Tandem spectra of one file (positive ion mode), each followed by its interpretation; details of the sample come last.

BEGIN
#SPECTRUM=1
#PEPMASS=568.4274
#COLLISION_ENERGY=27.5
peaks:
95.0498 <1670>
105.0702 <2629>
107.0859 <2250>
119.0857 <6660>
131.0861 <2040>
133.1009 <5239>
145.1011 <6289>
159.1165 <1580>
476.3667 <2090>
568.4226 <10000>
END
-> Low-mass fragments fit 159.1165 C12H15+, 145.1011 C11H13+, 133.1009 C10H13+, 131.0861 C10H11+, 119.0857 C9H11+, 107.0859 C8H11+, 105.0702 C8H9+, 95.0498 C6H7O+. Candidate ion formulas, none certain: C36H59NO2P+ 0.12. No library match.

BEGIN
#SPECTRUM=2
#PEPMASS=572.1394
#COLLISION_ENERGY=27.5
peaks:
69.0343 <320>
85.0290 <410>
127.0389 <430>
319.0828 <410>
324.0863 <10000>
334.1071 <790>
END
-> Candidate ion formulas, none certain: C27H26NO13+ 0.79. Assuming C27H26NO13+: fragments: 334.1071 C20H16NO4+, 324.0863 C18H14NO5+, 319.0828 C16H15O7+, 127.0389 C6H7O3+, 85.0290 C4H5O2+. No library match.

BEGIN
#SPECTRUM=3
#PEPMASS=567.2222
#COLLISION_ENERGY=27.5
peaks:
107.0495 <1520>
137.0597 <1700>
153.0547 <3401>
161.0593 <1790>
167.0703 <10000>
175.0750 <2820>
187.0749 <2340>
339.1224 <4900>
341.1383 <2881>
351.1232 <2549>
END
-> Tentative composition C31H35O10+.
Peak assignments: 351.1232 C21H19O5+; 341.1383 C20H21O5+; 339.1224 C20H19O5+; 187.0749 C12H11O2+; 175.0750 C11H11O2+; 167.0703 C9H11O3+; 161.0593 C10H9O2+; 153.0547 C8H9O3+; 137.0597 C8H9O2+; 107.0495 C7H7O+

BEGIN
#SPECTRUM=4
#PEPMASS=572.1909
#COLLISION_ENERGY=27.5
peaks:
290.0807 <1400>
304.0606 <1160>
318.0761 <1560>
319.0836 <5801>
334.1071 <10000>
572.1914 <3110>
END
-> Candidate ion formulas, none certain: C32H30NO9+ 0.54. The first would be C32H29NO9 as [M+H]+. Assuming C32H30NO9+: main product ions: 334.1071 C20H16NO4+, 318.0761 C19H12NO4+, 304.0606 C18H10NO4+, 290.0807 C18H12NO3+. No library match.

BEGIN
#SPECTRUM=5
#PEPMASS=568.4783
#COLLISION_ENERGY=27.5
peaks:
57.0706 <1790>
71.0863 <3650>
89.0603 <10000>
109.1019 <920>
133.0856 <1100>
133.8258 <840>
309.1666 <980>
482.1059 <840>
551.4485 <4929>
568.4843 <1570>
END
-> [M+NH4]+ of C30H62O8; a weak lead is CCCCCCCCCCCCCCCCOCCOCCOCCOCCOCCOCCOCCO or something close to it.
Possible structures for C30H62O8 [M+NH4]+ (probability): 59% CCCCCCCCCCCCCCCCOCCOCCOCCOCCOCCOCCOCCO; 41% not listed
Peak assignments: 568.4843 C30H66NO8+ (precursor); 109.1019 C8H13+; 71.0863 C5H11+; 57.0706 C4H9+

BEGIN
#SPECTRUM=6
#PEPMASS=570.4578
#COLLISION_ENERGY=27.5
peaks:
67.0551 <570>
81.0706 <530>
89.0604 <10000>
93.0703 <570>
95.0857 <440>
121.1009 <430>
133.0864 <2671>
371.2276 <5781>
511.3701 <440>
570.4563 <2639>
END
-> C29H64NO9+; most likely C29H60O9 as [M+NH4]+. No structure assigned.
Possible structures for C29H60O9 [M+NH4]+ (probability): 33% CCCCCCCCCCCC(C)OCCOCCOCCOCCOCCOCCOCCOCCO; 11% CCCCCCCCCCCCCOCCOCCOCCOCCOCCOCCOCCOCCO; 56% not listed
Peak assignments: 570.4563 C29H64NO9+ (precursor); 371.2276 C16H35O9+; 133.0864 C6H13O3+; 121.1009 C9H13+; 95.0857 C7H11+; 93.0703 C7H9+; 89.0604 C4H9O2+; 81.0706 C6H9+; 67.0551 C5H7+

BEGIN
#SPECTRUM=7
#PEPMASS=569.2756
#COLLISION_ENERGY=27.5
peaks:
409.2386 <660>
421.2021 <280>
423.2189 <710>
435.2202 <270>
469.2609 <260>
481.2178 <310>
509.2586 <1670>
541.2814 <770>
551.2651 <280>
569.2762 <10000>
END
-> C33H37N4O5+; most likely C33H36N4O5 as [M+H]+. No structure assigned. Class: Tetrapyrroles and derivatives.
Possible structures for C33H36N4O5 [M+H]+ (probability): 46% C=CC1C2=Cc3[nH]c(c(CCC(=O)O)c3C)C=c3[nH]c(c(C)c3CCC(=O)O)=Cc3[nH]c(c(=CO)c3C)=CC(=C1C)N2; 12% C=Cc1c2[nH]c(c1C)C=C1NC(Cc3[nH]c(c(CCC(=O)O)c3C)C=c3[nH]c(c(C)c3CCC(=O)O)=C2)C(C)=C1C=O; 6% C=CC1=C(C)C2NC1=Cc1[nH]c(c(CCC(=O)O)c1C)C=c1[nH]c(c(C)c1CCC(=O)O)=Cc1[nH]c(c(C=C)c1C)O2; 4% C=Cc1c2[nH]c(c1C)C=c1[nH]c(c(CCC(=O)O)c1C)=Cc1[nH]c(c(C)c1CCC(=O)O)C=c1[nH]c(c(C)c1CO)=C2; 32% not listed
Peak assignments: 569.2762 C33H37N4O5+ (precursor); 551.2651 C33H35N4O4+ loss of H2O; 541.2814 C32H37N4O4+ loss of CO; 469.2609 C29H33N4O2+; 435.2202 C30H29NO2+•; 423.2189 C27H27N4O+

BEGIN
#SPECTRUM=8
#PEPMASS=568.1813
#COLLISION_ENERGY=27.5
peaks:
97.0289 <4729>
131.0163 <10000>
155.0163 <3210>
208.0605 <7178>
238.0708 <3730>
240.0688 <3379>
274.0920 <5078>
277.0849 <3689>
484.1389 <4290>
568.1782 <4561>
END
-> Low-mass fragments fit 97.0289 C5H5O2+. No confident formula. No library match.

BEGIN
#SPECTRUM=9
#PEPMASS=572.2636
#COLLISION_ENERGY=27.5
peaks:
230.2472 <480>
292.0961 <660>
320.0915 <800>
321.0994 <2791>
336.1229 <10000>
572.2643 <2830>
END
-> Candidate ion formulas, none certain: C34H38NO7+ 0.52. The first would be C34H37NO7 as [M+H]+. Assuming C34H38NO7+: fragments: 336.1229 C20H18NO4+, 320.0915 C19H14NO4+, 292.0961 C18H14NO3+. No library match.

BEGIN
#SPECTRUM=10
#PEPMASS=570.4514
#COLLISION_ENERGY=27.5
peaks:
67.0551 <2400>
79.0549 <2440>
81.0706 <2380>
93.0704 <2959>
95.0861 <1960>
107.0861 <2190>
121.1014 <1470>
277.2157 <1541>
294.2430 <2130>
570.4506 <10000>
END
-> Tentative composition C36H60NO4+.
Peak assignments: 570.4506 C36H60NO4+ (precursor); 294.2430 C18H32NO2+; 277.2157 C18H29O2+; 121.1014 C9H13+; 107.0861 C8H11+; 95.0861 C7H11+; 93.0704 C7H9+; 81.0706 C6H9+; 79.0549 C6H7+; 67.0551 C5H7+

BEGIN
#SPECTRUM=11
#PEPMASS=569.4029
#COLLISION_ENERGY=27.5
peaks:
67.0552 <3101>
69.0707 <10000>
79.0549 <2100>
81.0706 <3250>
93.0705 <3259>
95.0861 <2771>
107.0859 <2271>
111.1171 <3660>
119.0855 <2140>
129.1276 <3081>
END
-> Low-mass fragments fit 129.1276 C8H17O+, 119.0855 C9H11+, 111.1171 C8H15+, 107.0859 C8H11+, 95.0861 C7H11+, 93.0705 C7H9+, 79.0549 C6H7+. No confident formula. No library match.

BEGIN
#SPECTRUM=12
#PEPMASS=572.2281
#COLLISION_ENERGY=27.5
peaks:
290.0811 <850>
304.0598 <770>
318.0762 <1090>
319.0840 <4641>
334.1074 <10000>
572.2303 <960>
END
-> Candidate ion formulas, none certain: C33H34NO8+ 0.62. The first would be C33H33NO8 as [M+H]+. Assuming C33H34NO8+: assigned ions: 334.1074 C20H16NO4+, 318.0762 C19H12NO4+, 304.0598 C18H10NO4+, 290.0811 C18H12NO3+. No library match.

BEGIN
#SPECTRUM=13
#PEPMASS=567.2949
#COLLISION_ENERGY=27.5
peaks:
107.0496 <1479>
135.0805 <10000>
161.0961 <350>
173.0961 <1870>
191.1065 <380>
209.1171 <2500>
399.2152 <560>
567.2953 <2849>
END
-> Candidate ion formulas, none certain: C33H43O8+ 0.88. The first would be C33H42O8 as [M+H]+. Assuming C33H43O8+: peaks explained: 399.2152 C24H31O5+, 209.1171 C12H17O3+, 173.0961 C12H13O+, 135.0805 C9H11O+, 107.0496 C7H7O+. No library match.

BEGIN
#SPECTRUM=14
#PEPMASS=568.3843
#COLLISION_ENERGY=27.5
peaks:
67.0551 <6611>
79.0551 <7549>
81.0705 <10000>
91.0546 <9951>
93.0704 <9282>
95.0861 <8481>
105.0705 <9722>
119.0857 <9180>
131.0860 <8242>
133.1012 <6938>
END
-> Low-mass fragments fit 133.1012 C10H13+, 131.0860 C10H11+, 119.0857 C9H11+, 105.0705 C8H9+, 95.0861 C7H11+, 93.0704 C7H9+, 91.0546 C7H7+, 81.0705 C6H9+. Commonly read as 91.0546 (benzyl or tropylium), though other structures fit. No confident formula. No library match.

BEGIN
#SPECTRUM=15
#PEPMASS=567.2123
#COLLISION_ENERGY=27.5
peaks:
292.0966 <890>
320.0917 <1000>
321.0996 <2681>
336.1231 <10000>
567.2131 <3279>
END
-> Candidate ion formulas, none certain: C33H31N2O7+ 0.29. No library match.

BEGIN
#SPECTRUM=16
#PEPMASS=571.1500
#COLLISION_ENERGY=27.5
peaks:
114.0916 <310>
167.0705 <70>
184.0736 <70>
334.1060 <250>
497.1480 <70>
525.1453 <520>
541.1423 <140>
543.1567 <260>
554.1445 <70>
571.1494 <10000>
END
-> Mass differences fit CO to 543.1567, CH2O2 to 525.1453. Low-mass fragments fit 114.0916 C6H12NO+. No confident formula. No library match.

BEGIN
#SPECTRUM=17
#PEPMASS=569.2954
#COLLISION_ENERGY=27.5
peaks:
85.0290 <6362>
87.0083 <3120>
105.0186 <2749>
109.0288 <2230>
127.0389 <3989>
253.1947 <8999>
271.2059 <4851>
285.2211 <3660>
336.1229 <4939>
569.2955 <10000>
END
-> Tentative composition C29H45O11+.
Peak assignments: 569.2955 C29H45O11+ (precursor); 285.2211 C20H29O+; 271.2059 C19H27O+; 253.1947 C19H25+; 127.0389 C6H7O3+; 109.0288 C6H5O2+; 105.0186 C3H5O4+; 87.0083 C3H3O3+; 85.0290 C4H5O2+

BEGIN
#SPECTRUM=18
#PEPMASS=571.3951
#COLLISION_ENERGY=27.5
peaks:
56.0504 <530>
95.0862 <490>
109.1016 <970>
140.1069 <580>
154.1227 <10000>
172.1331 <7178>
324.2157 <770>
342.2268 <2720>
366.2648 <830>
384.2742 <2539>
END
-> Low-mass fragments fit 154.1227 C9H16NO+, 140.1069 C8H14NO+, 109.1016 C8H13+. Candidate ion formulas, none certain: C30H55N2O8+ 0.43. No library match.

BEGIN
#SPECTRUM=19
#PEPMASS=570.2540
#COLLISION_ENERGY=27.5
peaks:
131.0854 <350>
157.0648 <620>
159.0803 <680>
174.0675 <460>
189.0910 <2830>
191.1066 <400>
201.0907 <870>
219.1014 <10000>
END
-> [M+NH4]+ of C27H36O12; a weak lead is 5'-Methoxyisolariciresinol 3alpha-O-beta-glucopyranoside, COc1cc2c(cc1O)C(c1cc(OC)c(O)c(OC)c1)C(COC1OC(CO)C(O)C(O)C1O)C(CO)C2 or something close to it.
Possible structures for C27H36O12 [M+NH4]+ (probability): 17% 5'-Methoxyisolariciresinol 3alpha-O-beta-glucopyranoside, COc1cc2c(cc1O)C(c1cc(OC)c(O)c(OC)c1)C(COC1OC(CO)C(O)C(O)C1O)C(CO)C2; 13% Lyoniside, COc1cc(C2c3c(cc(OC)c(O)c3OC)CC(CO)C2COC2OCC(O)C(O)C2O)cc(OC)c1O; 70% not listed
Peak assignments: 219.1014 C13H15O3+; 201.0907 C13H13O2+; 191.1066 C12H15O2+; 189.0910 C12H13O2+; 159.0803 C11H11O+; 157.0648 C11H9O+

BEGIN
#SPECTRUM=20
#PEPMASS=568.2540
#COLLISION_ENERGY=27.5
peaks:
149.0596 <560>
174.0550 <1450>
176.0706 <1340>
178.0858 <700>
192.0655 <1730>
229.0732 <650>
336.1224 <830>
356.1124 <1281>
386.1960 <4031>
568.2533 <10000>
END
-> Tentative composition C31H38NO9+.
Peak assignments: 568.2533 C31H38NO9+ (precursor); 386.1960 C22H28NO5+; 356.1124 C19H18NO6+; 336.1224 C20H18NO4+; 229.0732 C13H11NO3+•; 192.0655 C10H10NO3+; 178.0858 C10H12NO2+; 176.0706 C10H10NO2+; 174.0550 C10H8NO2+; 149.0596 C9H9O2+

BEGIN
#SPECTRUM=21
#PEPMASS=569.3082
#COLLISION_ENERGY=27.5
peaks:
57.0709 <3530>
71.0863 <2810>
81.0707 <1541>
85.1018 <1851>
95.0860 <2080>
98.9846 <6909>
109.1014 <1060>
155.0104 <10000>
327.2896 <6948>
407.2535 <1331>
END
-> Low-mass fragments fit 109.1014 C8H13+, 95.0860 C7H11+, 85.1018 C6H13+. No confident formula. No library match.

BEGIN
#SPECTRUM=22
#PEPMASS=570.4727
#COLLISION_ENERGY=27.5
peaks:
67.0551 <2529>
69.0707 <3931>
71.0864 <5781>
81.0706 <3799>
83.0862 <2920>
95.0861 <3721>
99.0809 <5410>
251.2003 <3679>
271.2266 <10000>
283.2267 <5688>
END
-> Tentative composition C33H64NO6+.
Peak assignments: 283.2267 C17H31O3+; 271.2266 C16H31O3+; 251.2003 C16H27O2+; 99.0809 C6H11O+; 95.0861 C7H11+; 83.0862 C6H11+; 81.0706 C6H9+; 71.0864 C5H11+; 69.0707 C5H9+; 67.0551 C5H7+

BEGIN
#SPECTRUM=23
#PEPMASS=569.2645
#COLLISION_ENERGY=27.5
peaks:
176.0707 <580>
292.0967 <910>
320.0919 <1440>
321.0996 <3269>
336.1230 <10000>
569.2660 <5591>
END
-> Tentative composition C34H37N2O6+.
Peak assignments: 569.2660 C34H37N2O6+ (precursor); 336.1230 C20H18NO4+; 321.0996 C19H15NO4+•; 320.0919 C19H14NO4+; 292.0967 C18H14NO3+; 176.0707 C10H10NO2+

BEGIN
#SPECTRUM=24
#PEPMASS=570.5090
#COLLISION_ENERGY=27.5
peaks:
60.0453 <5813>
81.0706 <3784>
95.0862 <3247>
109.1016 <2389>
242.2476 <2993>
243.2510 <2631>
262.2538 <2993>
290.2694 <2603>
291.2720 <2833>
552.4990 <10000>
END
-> Mass differences fit H2O to 552.4990. Low-mass fragments fit 109.1016 C8H13+, 95.0862 C7H11+, 81.0706 C6H9+. No confident formula. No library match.

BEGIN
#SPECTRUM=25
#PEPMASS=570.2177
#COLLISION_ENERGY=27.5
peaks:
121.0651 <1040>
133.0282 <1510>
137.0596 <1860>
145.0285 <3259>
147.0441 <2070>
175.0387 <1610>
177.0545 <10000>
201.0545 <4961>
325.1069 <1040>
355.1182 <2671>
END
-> [M+NH4]+ of C26H32O13; a weak lead is COc1cc(C=CC(=O)O)ccc1OC(CO)C(O)c1ccc(OC2OC(CO)C(O)C(O)C2O)c(OC)c1 or something close to it.
Peak assignments: 201.0545 C12H9O3+; 177.0545 C10H9O3+; 175.0387 C10H7O3+; 147.0441 C9H7O2+; 145.0285 C9H5O2+; 137.0596 C8H9O2+; 133.0282 C8H5O2+; 121.0651 C8H9O+

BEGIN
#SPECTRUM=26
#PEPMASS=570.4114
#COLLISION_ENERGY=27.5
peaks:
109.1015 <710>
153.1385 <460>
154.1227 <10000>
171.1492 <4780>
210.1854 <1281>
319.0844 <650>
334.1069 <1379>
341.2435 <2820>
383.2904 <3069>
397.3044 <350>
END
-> Tentative composition C30H56N3O7+.
Peak assignments: 383.2904 C21H39N2O4+; 341.2435 C18H33N2O4+; 210.1854 C13H24NO+; 171.1492 C9H19N2O+; 154.1227 C9H16NO+; 153.1385 C9H17N2+; 109.1015 C8H13+

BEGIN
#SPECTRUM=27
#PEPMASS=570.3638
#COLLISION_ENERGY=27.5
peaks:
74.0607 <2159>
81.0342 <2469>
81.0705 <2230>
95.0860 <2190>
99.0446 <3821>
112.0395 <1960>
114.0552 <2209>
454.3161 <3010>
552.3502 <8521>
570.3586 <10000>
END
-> Low-mass fragments fit 114.0552 C5H8NO2+, 112.0395 C5H6NO2+, 99.0446 C5H7O2+, 95.0860 C7H11+, 81.0705 C6H9+, 81.0342 C5H5O+, 74.0607 C3H8NO+. No confident formula. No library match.

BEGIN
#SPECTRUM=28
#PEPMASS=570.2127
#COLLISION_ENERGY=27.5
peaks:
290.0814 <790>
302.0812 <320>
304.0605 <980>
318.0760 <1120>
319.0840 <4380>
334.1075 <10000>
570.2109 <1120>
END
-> Candidate ion formulas, none certain: C33H32NO8+ 0.59. The first would be C33H31NO8 as [M+H]+. Assuming C33H32NO8+: assigned ions: 334.1075 C20H16NO4+, 318.0760 C19H12NO4+, 304.0605 C18H10NO4+, 290.0814 C18H12NO3+. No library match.

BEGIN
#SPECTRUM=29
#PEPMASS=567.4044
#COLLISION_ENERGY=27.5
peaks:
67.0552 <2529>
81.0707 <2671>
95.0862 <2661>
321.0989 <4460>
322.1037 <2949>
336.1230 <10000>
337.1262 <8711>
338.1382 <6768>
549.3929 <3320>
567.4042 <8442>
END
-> Tentative composition C36H55O5+.
Peak assignments: 567.4042 C36H55O5+ (precursor); 549.3929 C36H53O4+ loss of H2O; 95.0862 C7H11+; 81.0707 C6H9+; 67.0552 C5H7+

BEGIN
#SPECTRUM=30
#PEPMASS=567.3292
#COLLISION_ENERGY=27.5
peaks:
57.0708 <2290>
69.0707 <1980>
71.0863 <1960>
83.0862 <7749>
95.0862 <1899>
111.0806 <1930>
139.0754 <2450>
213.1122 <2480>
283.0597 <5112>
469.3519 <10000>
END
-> Mass differences fit H3PO4 to 469.3519. Low-mass fragments fit 111.0806 C7H11O+, 95.0862 C7H11+, 83.0862 C6H11+, 71.0863 C5H11+. Candidate ion formulas, none certain: C27H52O10P+ 0.31. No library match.

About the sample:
Source given for the study: Coptis chinensis
MS platform: Q Exactive
Data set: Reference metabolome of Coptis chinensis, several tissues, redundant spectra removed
